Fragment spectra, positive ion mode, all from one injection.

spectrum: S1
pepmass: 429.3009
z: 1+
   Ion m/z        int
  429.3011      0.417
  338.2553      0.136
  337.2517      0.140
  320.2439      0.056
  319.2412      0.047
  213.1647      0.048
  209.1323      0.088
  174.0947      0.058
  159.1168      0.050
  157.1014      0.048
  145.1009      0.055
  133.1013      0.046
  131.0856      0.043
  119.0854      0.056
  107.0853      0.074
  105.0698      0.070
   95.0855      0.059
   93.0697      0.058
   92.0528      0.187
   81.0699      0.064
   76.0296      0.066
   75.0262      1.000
Low-mass fragments fit 145.1009 C11H13+, 119.0854 C9H11+, 107.0853 C8H11+, 105.0698 C8H9+, 95.0855 C7H11+, 93.0697 C7H9+, 81.0699 C6H9+. No formula scored well. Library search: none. It comes off at 6.3 min.

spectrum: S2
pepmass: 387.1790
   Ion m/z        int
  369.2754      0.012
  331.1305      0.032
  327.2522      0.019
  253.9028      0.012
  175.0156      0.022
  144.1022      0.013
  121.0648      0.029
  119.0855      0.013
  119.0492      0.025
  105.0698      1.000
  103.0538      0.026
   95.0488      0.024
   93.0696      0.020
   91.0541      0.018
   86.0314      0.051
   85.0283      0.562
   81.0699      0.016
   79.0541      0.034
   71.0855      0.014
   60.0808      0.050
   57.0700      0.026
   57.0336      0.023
Ion C22H27O6+, likely [M+H]+ of C22H26O6; structure open. Estimated probability 0.71. It comes off at 6.8 min.
Ranked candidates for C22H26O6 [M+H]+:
- Cc1ccc(C2OC3COC(c4ccc(C)cc4)OC3C(C(O)CO)O2)cc1, p=0.46
- Cc1ccccc1C1OC2COC(c3ccccc3C)OC2C(C(O)CO)O1, p=0.03
- Cc1ccc(C2OCC(C(O)C(O)C3COC(c4ccc(C)cc4)O3)O2)cc1, p=0.03
- something else, p=0.48
Peak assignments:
- 105.0698 C8H9+
- 85.0283 C4H5O2+

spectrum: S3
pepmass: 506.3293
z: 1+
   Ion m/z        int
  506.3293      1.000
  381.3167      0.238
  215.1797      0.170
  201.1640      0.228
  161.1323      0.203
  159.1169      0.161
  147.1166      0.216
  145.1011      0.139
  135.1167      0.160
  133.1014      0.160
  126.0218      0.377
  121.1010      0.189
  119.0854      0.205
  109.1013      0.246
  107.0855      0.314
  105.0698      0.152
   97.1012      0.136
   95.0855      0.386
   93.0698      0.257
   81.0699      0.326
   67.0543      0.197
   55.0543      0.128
[M+H-2H2O]+ of C29H51NO6S; a weak lead is 3alpha,7alpha-dihydroxy-5beta-cholestan-26-oyl taurine, CC(CCCC(C)C1CCC2C3C(O)CC4CC(O)CCC4(C)C3CCC12C)C(=O)NCCS(=O)(=O)O or something close to it. Estimated probability 0.51. It comes off at 6.9 min.
Ranked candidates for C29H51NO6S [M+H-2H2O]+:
- 3alpha,7alpha-dihydroxy-5beta-cholestan-26-oyl taurine, CC(CCCC(C)C1CCC2C3C(O)CC4CC(O)CCC4(C)C3CCC12C)C(=O)NCCS(=O)(=O)O, p=0.39
- something else, p=0.61
Peak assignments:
- 506.3293 precursor
- 215.1797 C16H23+
- 201.1640 C15H21+
- 161.1323 C12H17+
- 159.1169 C12H15+
- 147.1166 C11H15+
- 145.1011 C11H13+
- 135.1167 C10H15+
- 133.1014 C10H13+
- 126.0218 C2H8NO3S+
- 121.1010 C9H13+
- 119.0854 C9H11+
- 109.1013 C8H13+
- 107.0855 C8H11+
- 105.0698 C8H9+
- 97.1012 C7H13+
- 95.0855 C7H11+
- 93.0698 C7H9+
- 81.0699 C6H9+
- 67.0543 C5H7+
- 55.0543 C4H7+

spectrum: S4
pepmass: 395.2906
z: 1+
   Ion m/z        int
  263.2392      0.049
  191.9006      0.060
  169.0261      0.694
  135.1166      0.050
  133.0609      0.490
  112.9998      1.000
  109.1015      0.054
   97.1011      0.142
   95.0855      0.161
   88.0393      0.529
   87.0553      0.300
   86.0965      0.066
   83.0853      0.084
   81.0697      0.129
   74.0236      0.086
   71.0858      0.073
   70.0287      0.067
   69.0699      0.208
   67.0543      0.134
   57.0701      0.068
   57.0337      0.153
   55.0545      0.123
Ion C22H39N2O4+, likely [M+H]+ of C22H38N2O4; structure open. Class: Carboxylic acids and derivatives. Estimated probability 0.82. It comes off at 7.6 min.
Peak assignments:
- 135.1166 C10H15+
- 133.0609 C4H9N2O3+
- 109.1015 C8H13+
- 97.1011 C7H13+
- 95.0855 C7H11+
- 88.0393 C3H6NO2+
- 87.0553 C3H7N2O+
- 86.0965 C5H12N+
- 83.0853 C6H11+
- 81.0697 C6H9+
- 74.0236 C2H4NO2+
- 71.0858 C5H11+
- 70.0287 C3H4NO+
- 69.0699 C5H9+
- 67.0543 C5H7+
- 57.0701 C4H9+
- 57.0337 C3H5O+
- 55.0545 C4H7+

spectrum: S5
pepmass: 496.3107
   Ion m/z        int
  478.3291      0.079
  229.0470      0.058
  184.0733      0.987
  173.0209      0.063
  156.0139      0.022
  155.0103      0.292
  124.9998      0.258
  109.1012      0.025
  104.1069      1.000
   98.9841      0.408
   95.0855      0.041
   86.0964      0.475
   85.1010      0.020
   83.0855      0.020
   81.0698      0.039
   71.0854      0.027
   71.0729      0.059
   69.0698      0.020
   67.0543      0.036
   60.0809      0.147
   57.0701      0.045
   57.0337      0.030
Low-mass fragments fit 104.1069 C5H14NO+, 86.0964 C5H12N+, 60.0809 C3H10N+. Possible markers: 104.1069 (choline). No formula scored well. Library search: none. It comes off at 8.2 min.

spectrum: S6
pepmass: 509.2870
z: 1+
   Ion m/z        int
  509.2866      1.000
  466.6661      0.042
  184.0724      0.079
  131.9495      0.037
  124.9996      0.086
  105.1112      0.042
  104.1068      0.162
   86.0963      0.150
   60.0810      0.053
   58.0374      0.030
Low-mass fragments fit 104.1068 C5H14NO+, 86.0963 C5H12N+, 60.0810 C3H10N+. Possible markers: 104.1068 (choline). No formula scored well. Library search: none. It comes off at 8.3 min.

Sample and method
Organism: Mus musculus
MS platform: Q Exactive
Extract: 70% methanol
Genotype: Baat knockout
Material: feces
Project: BAAT knockout mouse metabolome
